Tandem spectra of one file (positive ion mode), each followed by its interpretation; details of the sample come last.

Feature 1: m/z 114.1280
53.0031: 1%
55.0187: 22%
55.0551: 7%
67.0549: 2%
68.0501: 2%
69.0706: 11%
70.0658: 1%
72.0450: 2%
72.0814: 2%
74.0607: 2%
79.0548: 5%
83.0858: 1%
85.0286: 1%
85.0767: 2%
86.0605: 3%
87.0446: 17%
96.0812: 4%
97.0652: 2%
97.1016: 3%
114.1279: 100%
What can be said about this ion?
Best ion formula, uncertain: C7H16N+. It comes off at 1.4 min.

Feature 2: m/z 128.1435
53.0030: 10%
55.0550: 11% = C4H7+
56.0502: 5% = C3H6N+
57.0708: 66% = C4H9+
58.0660: 32% = C3H8N+
60.0451: 9%
60.0564: 12%
67.0549: 12% = C5H7+
69.0342: 5%
69.0706: 20% = C5H9+
70.0659: 23% = C4H8N+
71.0499: 26%
72.0450: 16%
72.0815: 35% = C4H10N+
73.0654: 13%
74.0608: 6%
74.0971: 15% = C4H12N+
75.0559: 13%
84.0449: 24%
84.0814: 24% = C5H10N+
85.0291: 8%
85.0652: 19%
85.0765: 14%
85.1017: 100% = C6H13+
86.0605: 13%
86.0969: 6% = C5H12N+
87.0444: 5%
87.0555: 9%
88.0764: 17%
97.0081: 26%
99.0447: 17%
103.0871: 32%
112.0760: 47%
113.0234: 30%
113.0714: 5%
120.0240: 9%
What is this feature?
Ion C8H18N+, likely [M+H]+ of C8H17N; structure open. A better scan would help confirm this. It comes off at 1.4 min.

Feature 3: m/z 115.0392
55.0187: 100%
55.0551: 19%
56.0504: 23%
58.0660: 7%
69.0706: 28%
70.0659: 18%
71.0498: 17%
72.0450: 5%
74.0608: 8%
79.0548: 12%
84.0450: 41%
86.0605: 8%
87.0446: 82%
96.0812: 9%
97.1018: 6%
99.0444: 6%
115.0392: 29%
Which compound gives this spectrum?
Neutral losses: CO to 87.0446, CO2 to 71.0498, C2H4O2 to 55.0187. Small ions: 99.0444 C5H7O2+. No formula scored well. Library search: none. It comes off at 1.4 min.

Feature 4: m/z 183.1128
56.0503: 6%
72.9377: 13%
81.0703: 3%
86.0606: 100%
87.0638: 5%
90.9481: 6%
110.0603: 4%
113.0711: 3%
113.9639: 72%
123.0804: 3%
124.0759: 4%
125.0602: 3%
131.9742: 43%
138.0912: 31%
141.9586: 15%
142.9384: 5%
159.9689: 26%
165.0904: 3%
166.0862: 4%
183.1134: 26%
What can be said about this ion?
Best ion formula, uncertain: C9H15N2O2+. It comes off at 1.5 min.

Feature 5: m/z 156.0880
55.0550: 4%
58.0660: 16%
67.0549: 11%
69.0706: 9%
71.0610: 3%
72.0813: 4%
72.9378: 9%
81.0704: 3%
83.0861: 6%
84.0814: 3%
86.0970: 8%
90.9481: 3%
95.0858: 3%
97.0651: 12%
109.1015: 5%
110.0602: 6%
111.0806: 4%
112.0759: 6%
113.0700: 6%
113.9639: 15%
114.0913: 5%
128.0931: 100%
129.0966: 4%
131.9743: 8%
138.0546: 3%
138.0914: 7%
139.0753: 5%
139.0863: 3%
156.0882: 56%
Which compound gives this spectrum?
Neutral losses: CO to 128.0931. Small ions: 112.0759 C6H10NO+, 110.0602 C6H8NO+, 97.0651 C6H9O+. No formula scored well. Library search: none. It comes off at 1.5 min.

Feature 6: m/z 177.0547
125.0024: 5%
149.0232: 100% = C8H5O3+
150.0266: 8%
What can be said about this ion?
Best ion formula, uncertain: C10H9O3+. May be an in-source fragment. It comes off at 1.5 min.

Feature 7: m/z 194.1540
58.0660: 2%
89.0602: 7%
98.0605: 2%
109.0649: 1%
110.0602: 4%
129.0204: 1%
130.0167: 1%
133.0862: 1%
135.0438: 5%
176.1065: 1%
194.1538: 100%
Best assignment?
Composition C12H20NO+; not identified further. A better scan would help confirm this. It comes off at 1.5 min.

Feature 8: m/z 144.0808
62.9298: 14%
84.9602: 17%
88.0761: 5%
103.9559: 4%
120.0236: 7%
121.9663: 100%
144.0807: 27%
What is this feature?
Likely inorganic or metal-containing ion. It comes off at 1.5 min.

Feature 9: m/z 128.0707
55.0551: 17% = C4H7+
58.0660: 20% = C3H8N+
69.0342: 21% = C4H5O+
69.0706: 11% = C5H9+
71.0499: 11% = C4H7O+
72.0449: 7% = C3H6NO+
81.0703: 5%
82.0658: 14% = C5H8N+
83.0495: 5% = C5H7O+
83.0861: 10%
84.0812: 7% = C5H10N+
85.0766: 4%
86.0605: 26% = C4H8NO+
86.0970: 9%
97.0288: 12% = C5H5O2+
98.0965: 5%
100.0247: 7%
100.0760: 41% = C5H10NO+
105.0032: 9%
110.0601: 8% = C6H8NO+
110.0966: 8%
118.0353: 5%
128.0707: 100% = precursor
What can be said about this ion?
Ion C6H10NO2+, likely [M+H]+ of C6H9NO2; structure open. It comes off at 1.5 min.

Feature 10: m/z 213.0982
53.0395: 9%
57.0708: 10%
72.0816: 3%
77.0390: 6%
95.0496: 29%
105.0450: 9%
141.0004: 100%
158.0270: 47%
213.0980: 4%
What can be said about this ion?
Small ions: 105.0450 C6H5N2+. No formula scored well. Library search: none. It comes off at 1.6 min.

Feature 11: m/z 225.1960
58.0660: 13% = C3H8N+
60.0817: 4%
69.0455: 9% = C3H5N2+
79.0549: 4%
84.9603: 22%
93.0704: 13% = C7H9+
95.0607: 7% = C5H7N2+
102.9707: 3%
113.9644: 6%
121.0649: 8% = C8H9O+
128.0933: 8%
141.9585: 7%
150.0266: 8%
159.9689: 7%
161.0120: 3%
165.0550: 13%
207.1854: 100% = C13H23N2+
208.1886: 11%
209.0923: 20%
225.1959: 53% = precursor
Annotation?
Ion C13H25N2O+, likely [M+H]+ of C13H24N2O; structure open. It comes off at 1.6 min.
Possible structures for C13H24N2O [M+H]+ (probability): 1-(1H-imidazol-2-yl)decan-1-ol, CCCCCCCCCC(O)c1ncc[nH]1: 0.23; CCCCCCCCCC(O)c1cnc[nH]1 (in silico): 0.03; other: 0.74

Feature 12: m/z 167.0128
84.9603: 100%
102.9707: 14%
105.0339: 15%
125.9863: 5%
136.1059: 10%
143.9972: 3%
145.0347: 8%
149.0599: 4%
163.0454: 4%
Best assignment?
Likely inorganic or metal-containing ion. It comes off at 1.6 min.

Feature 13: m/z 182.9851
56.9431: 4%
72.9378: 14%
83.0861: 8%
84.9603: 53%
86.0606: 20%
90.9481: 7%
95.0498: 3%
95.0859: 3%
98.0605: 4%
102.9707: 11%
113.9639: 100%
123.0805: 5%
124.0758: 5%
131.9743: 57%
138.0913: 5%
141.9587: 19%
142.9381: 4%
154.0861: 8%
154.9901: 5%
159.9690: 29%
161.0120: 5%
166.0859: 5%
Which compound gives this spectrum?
Likely inorganic or metal-containing ion. It comes off at 1.6 min.

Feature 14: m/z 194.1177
58.0660: 16% = C3H8N+
89.0602: 35%
91.0547: 42% = C7H7+
98.0605: 11% = C5H8NO+
102.0553: 6% = C4H8NO2+
110.0603: 9% = C6H8NO+
119.0974: 10%
123.0441: 5% = C7H7O2+
129.0200: 10%
130.0168: 13%
133.0860: 8%
134.0598: 6% = C8H8NO+
135.0441: 36% = C8H7O2+
137.0593: 5% = C8H9O2+
167.0810: 4%
194.1174: 100% = precursor
Annotation?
Ion C11H16NO2+, likely [M+H]+ of C11H15NO2; structure open. It comes off at 1.6 min.

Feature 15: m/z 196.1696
84.0449: 1% = C4H6NO+
95.0860: 1% = C7H11+
196.1694: 100% = precursor
What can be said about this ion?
Composition C12H22NO+; not identified further. It comes off at 1.7 min.

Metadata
Organism listed for the study: Water
Method: in-house method, reversed-phase LC-HRMS
Material: drinking water passive sampler extract
